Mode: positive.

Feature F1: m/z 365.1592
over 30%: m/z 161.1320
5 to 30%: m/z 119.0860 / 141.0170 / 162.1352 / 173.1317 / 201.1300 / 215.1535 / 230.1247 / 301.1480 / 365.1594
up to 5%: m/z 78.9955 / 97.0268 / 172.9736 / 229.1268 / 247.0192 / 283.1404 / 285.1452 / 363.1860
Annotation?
Best ion formula, uncertain: C19H25O7+. Confidence 0.58. Retention time: 292 s.
Candidates, with the chance of each: CC(C)Cc1ccc(C(C)C(=O)OC2OC(C(=O)O)C(O)C(O)C2O)cc1 as [M+H-H2O]+ 30%; CC(C)Cc1ccc(C(C)C(=O)OCC(O)C2OC(=O)C(O)=C2O)cc1 as [M+H]+ 4%; CC(C)Cc1ccc(C(C)C(=O)OC2C(=O)C(=O)OC2C(O)CO)cc1 as [M+H]+ 3%; not listed 63%
Assigned peaks: 119.0860 C9H11+; 161.1320 C12H17+; 173.1317 C13H17+; 365.1594 C19H25O7+ (precursor)

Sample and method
Organism: Homo sapiens
Mass spectrometer: maXis 4G
Preparation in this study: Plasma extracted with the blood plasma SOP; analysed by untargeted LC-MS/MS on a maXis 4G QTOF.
Material: blood plasma
Clinical group: liver cirrhosis
Dataset: Nobel twin study blood plasma
Tags: blood, serum, twins, NAFLD, Cirrhosis
